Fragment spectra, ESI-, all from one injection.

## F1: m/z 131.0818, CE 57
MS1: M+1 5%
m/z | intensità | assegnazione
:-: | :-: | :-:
75.5810 | 2 | 
83.0606 | 3 | C4H7N2-
131.0818 | 100 | C5H11N2O2- precursor
Annotation?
Likely formula C5H12N2O2 ([M-H]-, ion C5H11N2O2-). A better scan would help confirm this. RT 177 s.
Ranked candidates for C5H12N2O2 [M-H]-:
  29% Ornithine, NCCCC(N)C(=O)O
  71% not listed

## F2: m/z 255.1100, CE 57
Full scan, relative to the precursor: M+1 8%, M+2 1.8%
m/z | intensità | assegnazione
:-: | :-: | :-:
74.0238 | 56 | C2H4NO2-
80.0371 | 15 | 
81.0449 | 31 | C4H5N2-
85.0397 | 11 | C3H5N2O-
93.0450 | 16 | C5H5N2-
108.0558 | 13 | C5H6N3-
136.0513 | 5 | C6H6N3O-
149.0828 | 3 | 
150.0664 | 14 | C7H8N3O-
154.0619 | 19 | C6H8N3O2-
167.0932 | 24 | C7H11N4O-
211.0603 | 4 | 
211.0834 | 100 | C8H11N4O3-
255.1100 | 51 | C10H15N4O4- precursor
Which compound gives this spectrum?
[M-H]- of C10H16N4O4; probably Histidylthreonine, CC(O)C(NC(=O)C(N)Cc1c[nH]cn1)C(=O)O or a near isomer. Class: Carboxylic acids and derivatives. RT 178 s.
Ranked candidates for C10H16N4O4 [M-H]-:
  71% Histidylthreonine, CC(O)C(NC(=O)C(N)Cc1c[nH]cn1)C(=O)O
  29% not listed

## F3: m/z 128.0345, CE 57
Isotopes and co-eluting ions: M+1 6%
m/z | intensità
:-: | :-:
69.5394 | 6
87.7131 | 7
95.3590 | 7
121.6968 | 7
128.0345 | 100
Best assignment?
Ion formula probably C5H6NO3-. A better scan would help confirm this. RT 175 s.

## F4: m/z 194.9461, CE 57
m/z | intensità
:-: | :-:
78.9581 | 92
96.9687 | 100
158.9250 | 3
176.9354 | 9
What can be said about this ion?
Reads as inorganic or metal-containing ion. RT 174 s.

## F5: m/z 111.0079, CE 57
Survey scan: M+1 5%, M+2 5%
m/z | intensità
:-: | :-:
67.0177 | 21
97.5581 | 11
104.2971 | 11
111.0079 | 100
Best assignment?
Composition C5H3O3-; not identified further. A better scan would help confirm this. RT 180 s.

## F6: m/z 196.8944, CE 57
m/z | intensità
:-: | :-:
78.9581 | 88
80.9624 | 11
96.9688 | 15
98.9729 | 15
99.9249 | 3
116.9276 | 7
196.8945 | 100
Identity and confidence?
Reads as inorganic or metal-containing ion. RT 175 s.

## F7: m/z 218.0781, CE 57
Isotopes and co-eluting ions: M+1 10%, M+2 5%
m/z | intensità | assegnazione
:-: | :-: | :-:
58.0287 | 8 | C2H4NO-
70.0288 | 26 | C3H4NO-
73.0398 | 68 | C2H5N2O-
96.0082 | 57 | C4H2NO2-
103.0503 | 21 | C3H7N2O2-
113.0352 | 7 | C4H5N2O2-
114.0187 | 42 | C4H4NO3-
127.0506 | 8 | C5H7N2O2-
131.0451 | 10 | C4H7N2O3-
144.0766 | 14 | C5H10N3O2-
170.0560 | 16 | C6H8N3O3-
188.0672 | 16 | C6H10N3O4-
200.0678 | 29 | C7H10N3O4-
218.0780 | 100 | C7H12N3O5- precursor
Annotation?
[M-H]- of C7H13N3O5; a weak lead is Ser-Asn, NC(=O)CC(NC(=O)C(N)CO)C(=O)O or something close to it. RT 178 s.
Ranked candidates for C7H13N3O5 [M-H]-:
  70% Ser-Asn, NC(=O)CC(NC(=O)C(N)CO)C(=O)O
  30% not listed

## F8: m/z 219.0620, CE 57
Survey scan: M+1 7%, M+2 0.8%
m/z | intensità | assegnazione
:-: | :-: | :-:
71.0130 | 14 | C3H3O2-
71.0241 | 11 | C2H3N2O-
73.0398 | 25 | C2H5N2O-
74.0236 | 3 | C2H4NO2-
88.0395 | 45 | C3H6NO2-
101.0712 | 3 | C4H9N2O-
103.0504 | 41 | C3H7N2O2-
104.0345 | 42 | C3H6NO3-
115.0029 | 28 | C4H3O4-
132.0304 | 2 | C4H6NO4-
145.0610 | 42 | C5H9N2O3-
175.0717 | 13 | C6H11N2O4-
201.0509 | 8 | C7H9N2O5-
219.0620 | 100 | C7H11N2O6- precursor
Which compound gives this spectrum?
[M-H]- of C7H12N2O6; a weak lead is H-ser-asp-oh, NC(CO)C(=O)NC(CC(=O)O)C(=O)O or something close to it. RT 177 s.
Ranked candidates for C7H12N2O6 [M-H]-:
  63% H-ser-asp-oh, NC(CO)C(=O)NC(CC(=O)O)C(=O)O
  37% not listed

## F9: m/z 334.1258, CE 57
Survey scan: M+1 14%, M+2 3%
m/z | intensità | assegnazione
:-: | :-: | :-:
74.0238 | 34 | C2H4NO2-
104.0345 | 31 | C3H6NO3-
118.0502 | 27 | C4H8NO3-
127.0869 | 20 | C6H11N2O-
128.0348 | 90 | C5H6NO3-
141.0666 | 39 | C6H9N2O2-
153.0661 | 40 | C7H9N2O2-
167.0450 | 18 | C7H7N2O3-
185.0572 | 20 | C7H9N2O4-
229.0828 | 19 | C9H13N2O5-
247.0927 | 16 | C9H15N2O6-
272.1246 | 36 | C11H18N3O5-
316.1142 | 23 | C12H18N3O7-
334.1259 | 100 | C12H20N3O8- precursor
Annotation?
[M-H]- of C12H21N3O8; a weak lead is Thr-Glu-Ser, CC(O)C(N)C(=O)NC(CCC(=O)O)C(=O)NC(CO)C(=O)O or something close to it. RT 178 s.
Ranked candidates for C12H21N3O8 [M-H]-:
  58% Thr-Glu-Ser, CC(O)C(N)C(=O)NC(CCC(=O)O)C(=O)NC(CO)C(=O)O
  42% not listed

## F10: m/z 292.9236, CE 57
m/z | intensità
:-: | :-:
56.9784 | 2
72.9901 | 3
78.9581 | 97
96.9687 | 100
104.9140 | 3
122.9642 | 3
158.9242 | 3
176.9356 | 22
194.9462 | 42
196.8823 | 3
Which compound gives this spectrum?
Reads as inorganic or metal-containing ion. RT 175 s.

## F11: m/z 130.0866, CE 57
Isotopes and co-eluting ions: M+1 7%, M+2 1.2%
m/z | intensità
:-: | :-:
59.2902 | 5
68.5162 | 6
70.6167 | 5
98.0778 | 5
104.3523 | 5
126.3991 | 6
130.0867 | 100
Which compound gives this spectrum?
Ion formula probably C6H12NO2-. A better scan would help confirm this. RT 180 s.

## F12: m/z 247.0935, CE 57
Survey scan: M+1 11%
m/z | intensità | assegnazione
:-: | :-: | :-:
73.0399 | 13 | C2H5N2O-
74.0238 | 20 | C2H4NO2-
84.0445 | 4 | C4H6NO-
102.0552 | 54 | C4H8NO2-
115.0871 | 17 | C5H11N2O-
118.0503 | 26 | C4H8NO3-
128.0345 | 38 | C5H6NO3-
141.0660 | 6 | C6H9N2O2-
146.0452 | 7 | C5H8NO4-
159.0768 | 23 | C6H11N2O3-
185.0563 | 20 | C7H9N2O4-
203.0669 | 9 | C7H11N2O5-
229.0826 | 14 | C9H13N2O5-
247.0936 | 100 | C9H15N2O6- precursor
What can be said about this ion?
[M-H]- of C9H16N2O6; a weak lead is Thr-Glu, CC(O)C(N)C(=O)NC(CCC(=O)O)C(=O)O or something close to it. RT 172 s.
Ranked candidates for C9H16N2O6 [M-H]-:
  66% Thr-Glu, CC(O)C(N)C(=O)NC(CCC(=O)O)C(=O)O
  34% not listed

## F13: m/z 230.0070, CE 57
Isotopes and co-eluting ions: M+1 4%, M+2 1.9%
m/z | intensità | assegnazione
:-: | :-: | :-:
84.0140 | 5 | 
88.0395 | 23 | C3H6NO2-
104.9421 | 6 | 
115.0031 | 9 | C4H3O4-
132.0296 | 100 | C4H6NO4-
What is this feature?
Likely formula C4H10NO8P ([M-H]-, ion C4H9NO8P-). RT 175 s.
Ranked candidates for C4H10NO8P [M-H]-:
  28% 2-amino-3,4-dihydroxy-4-phosphonooxybutanoic acid, NC(C(=O)O)C(O)C(O)OP(=O)(O)O
  8% NC(CC(O)(O)OP(=O)(O)O)C(=O)O (in silico)
  64% not listed

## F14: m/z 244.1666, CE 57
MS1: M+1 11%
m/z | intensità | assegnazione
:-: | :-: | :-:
97.0764 | 2 | C5H9N2-
116.0707 | 18 | C5H10NO2-
145.0976 | 2 | C6H13N2O2-
183.1503 | 3 | C10H19N2O-
200.1759 | 15 | C10H22N3O-
244.1666 | 100 | C11H22N3O3- precursor
Which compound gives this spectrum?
[M-H]- of C11H23N3O3; a weak lead is Lysylvaline, CC(C)C(NC(=O)C(N)CCCCN)C(=O)O or something close to it. RT 174 s.
Ranked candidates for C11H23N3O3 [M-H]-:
  67% Lysylvaline, CC(C)C(NC(=O)C(N)CCCCN)C(=O)O
  33% not listed

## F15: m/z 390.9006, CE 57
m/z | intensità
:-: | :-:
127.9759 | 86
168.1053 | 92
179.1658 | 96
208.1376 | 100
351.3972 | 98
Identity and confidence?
Reads as inorganic or metal-containing ion. A better scan would help confirm this. RT 175 s.

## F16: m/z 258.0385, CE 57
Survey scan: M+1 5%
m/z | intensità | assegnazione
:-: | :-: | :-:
78.9582 | 100 | O3P-
96.9686 | 5 | H2O4P-
171.0058 | 66 | C3H8O6P-
258.0388 | 17 | C6H13NO8P- precursor
Best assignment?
Tentatively glycero-3-phosphoserine, NC(COP(=O)(O)OCC(O)CO)C(=O)O (C6H14NO8P, [M-H]-). RT 179 s.
Ranked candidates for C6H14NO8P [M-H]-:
  64% glycero-3-phosphoserine, NC(COP(=O)(O)OCC(O)CO)C(=O)O
  5% NC(COP(=O)(O)OC(CO)CO)C(=O)O
  31% not listed

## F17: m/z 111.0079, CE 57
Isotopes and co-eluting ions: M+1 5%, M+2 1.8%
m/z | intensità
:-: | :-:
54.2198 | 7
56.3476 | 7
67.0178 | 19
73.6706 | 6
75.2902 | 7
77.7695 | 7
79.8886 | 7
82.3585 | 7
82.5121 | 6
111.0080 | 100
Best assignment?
Composition C5H3O3-; not identified further. A better scan would help confirm this. RT 173 s.

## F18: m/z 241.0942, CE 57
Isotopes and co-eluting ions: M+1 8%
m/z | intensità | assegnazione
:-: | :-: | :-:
74.0238 | 49 | C2H4NO2-
80.0370 | 15 | 
81.0450 | 28 | C4H5N2-
85.0395 | 8 | C3H5N2O-
93.0447 | 17 | C5H5N2-
104.0344 | 8 | C3H6NO3-
108.0556 | 14 | C5H6N3-
136.0873 | 12 | C7H10N3-
150.0669 | 16 | C7H8N3O-
154.0614 | 27 | C6H8N3O2-
167.0933 | 22 | C7H11N4O-
179.0928 | 19 | C8H11N4O-
211.0831 | 76 | C8H11N4O3-
241.0943 | 100 | C9H13N4O4- precursor
Identity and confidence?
[M-H]- of C9H14N4O4; a weak lead is Histidylserine, NC(Cc1c[nH]cn1)C(=O)NC(CO)C(=O)O or something close to it. Class: Carboxylic acids and derivatives. RT 180 s.
Ranked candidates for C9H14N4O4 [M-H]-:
  52% Histidylserine, NC(Cc1c[nH]cn1)C(=O)NC(CO)C(=O)O
  48% not listed

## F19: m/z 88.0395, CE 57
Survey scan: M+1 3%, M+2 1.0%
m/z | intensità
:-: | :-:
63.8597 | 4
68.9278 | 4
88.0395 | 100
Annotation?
Ion formula probably C3H6NO2-. May be an in-source fragment. RT 174 s.

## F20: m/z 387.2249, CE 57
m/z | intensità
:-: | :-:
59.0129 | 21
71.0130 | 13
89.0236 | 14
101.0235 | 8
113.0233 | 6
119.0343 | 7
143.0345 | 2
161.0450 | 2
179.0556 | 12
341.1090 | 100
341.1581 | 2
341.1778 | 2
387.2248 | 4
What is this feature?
Probably not a sample metabolite as such: magnesium adduct ion, MgC15H38NO6Cl-. The spectrum may be mixed. RT 173 s.

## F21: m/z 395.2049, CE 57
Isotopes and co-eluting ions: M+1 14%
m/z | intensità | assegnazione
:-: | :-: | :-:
81.0449 | 15 | C4H5N2-
93.0451 | 22 | C5H5N2-
108.0553 | 22 | C5H6N3-
127.0508 | 15 | C5H7N2O2-
140.9495 | 14 | 
395.2037 | 100 | C17H27N6O5- precursor
Annotation?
[M-H]- of C17H28N6O5; a weak lead is CCC(C)C(NC(=O)C(N)Cc1cnc[nH]1)C(=O)NC(CCC(N)=O)C(=O)O or something close to it. A better scan would help confirm this. RT 171 s.
Ranked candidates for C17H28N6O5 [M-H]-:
  6% CC(C)CC(NC(=O)C(N)Cc1cnc[nH]1)C(=O)NC(CCC(N)=O)C(=O)O
  5% CCC(C)C(NC(=O)C(N)Cc1cnc[nH]1)C(=O)NC(CCC(N)=O)C(=O)O
  89% not listed

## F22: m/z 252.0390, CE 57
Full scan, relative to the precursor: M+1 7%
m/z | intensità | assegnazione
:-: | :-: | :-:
65.0212 | 4 | 
78.9581 | 100 | O3P-
93.0449 | 8 | C5H5N2-
96.9688 | 91 | H2O4P-
154.0615 | 57 | C6H8N3O2-
169.1993 | 4 | 
What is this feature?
Ion formula probably C6H11N3O6P-. RT 176 s.

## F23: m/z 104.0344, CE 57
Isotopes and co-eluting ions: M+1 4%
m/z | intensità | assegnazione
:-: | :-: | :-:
62.2930 | 4 | 
72.0082 | 61 | C2H2NO2-
74.0238 | 100 | C2H4NO2- glycinate
78.5753 | 4 | 
104.0347 | 41 | C3H6NO3- precursor
What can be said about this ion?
Likely SERINE, NC(CO)C(=O)O (C3H7NO3, [M-H]-). A better scan would help confirm this. RT 172 s.
Ranked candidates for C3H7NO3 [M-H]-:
  86% SERINE, NC(CO)C(=O)O
  14% not listed

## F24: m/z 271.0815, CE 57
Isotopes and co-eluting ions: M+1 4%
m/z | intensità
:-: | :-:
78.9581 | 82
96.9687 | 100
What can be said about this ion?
Formula candidates: C6H16N4O6P- 0.18. RT 176 s.

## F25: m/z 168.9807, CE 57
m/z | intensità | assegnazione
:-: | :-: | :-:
71.0129 | 100 | C3H3O2-
78.9579 | 4 | 
79.9563 | 5 | 
80.9643 | 71 | HO3S-
87.0078 | 4 | 
150.9700 | 73 | C3H3O5S-
168.9807 | 93 | C3H5O6S- precursor
Identity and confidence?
Likely 3-sulfolactic acid, O=C(O)C(O)CS(=O)(=O)O (C3H6O6S, [M-H]-). RT 170 s.
Ranked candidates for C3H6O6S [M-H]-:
  77% 3-sulfolactic acid, O=C(O)C(O)CS(=O)(=O)O
  23% not listed

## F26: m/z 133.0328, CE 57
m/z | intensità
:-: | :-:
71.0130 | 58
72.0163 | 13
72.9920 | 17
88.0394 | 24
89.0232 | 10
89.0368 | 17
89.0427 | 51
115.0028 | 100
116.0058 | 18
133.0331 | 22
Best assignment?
Tentatively Aspartic acid, NC(CC(=O)O)C(=O)O (C4H7NO4, [M-H]-). The selected precursor is its M+1 isotope peak. The spectrum may be mixed. RT 176 s.

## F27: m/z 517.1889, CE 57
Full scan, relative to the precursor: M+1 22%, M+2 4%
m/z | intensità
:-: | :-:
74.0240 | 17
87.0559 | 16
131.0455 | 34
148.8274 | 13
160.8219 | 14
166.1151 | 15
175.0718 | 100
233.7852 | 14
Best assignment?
No confident match or formula. RT 172 s.

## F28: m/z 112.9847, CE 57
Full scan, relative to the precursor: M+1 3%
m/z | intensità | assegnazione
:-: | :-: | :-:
68.9948 | 100 | CF3-
112.9844 | 5 | C2F3O2- precursor
Best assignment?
Likely formula C2HF3O2 ([M-H]-, ion C2F3O2-). A better scan would help confirm this. RT 173 s.
Ranked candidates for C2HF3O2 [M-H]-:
  43% Trifluoroacetic acid, O=C(O)C(F)(F)F
  4% 2,2-difluoro-2-hydroxyacetyl fluoride, O=C(F)C(O)(F)F
  53% not listed

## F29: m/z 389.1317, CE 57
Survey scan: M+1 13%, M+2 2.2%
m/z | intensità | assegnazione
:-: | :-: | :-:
55.9105 | 12 | 
66.9956 | 11 | 
82.0289 | 24 | C4H4NO-
83.9404 | 11 | 
102.0550 | 19 | C4H8NO2-
127.0505 | 21 | C5H7N2O2-
128.0345 | 23 | C5H6NO3-
146.0452 | 28 | C5H8NO4-
195.0782 | 16 | 
242.0782 | 24 | 
354.0931 | 53 | C14H16N3O8-
371.1226 | 100 | 
389.1321 | 48 | C14H21N4O9- precursor
What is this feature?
Composition C14H21N4O9-; not identified further. RT 179 s.

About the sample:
Mass spectrometer: Thermo Q Exactive HF hybrid Orbitrap
Preparation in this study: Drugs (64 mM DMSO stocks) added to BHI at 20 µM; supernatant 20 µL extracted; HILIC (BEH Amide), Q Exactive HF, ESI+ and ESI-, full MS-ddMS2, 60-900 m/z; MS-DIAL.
Sample metadata: dose: 20 µM; medium: Brain Heart Infusion; material: bacterial growth medium; run type: medium control; factor: Pyrimethamine
Data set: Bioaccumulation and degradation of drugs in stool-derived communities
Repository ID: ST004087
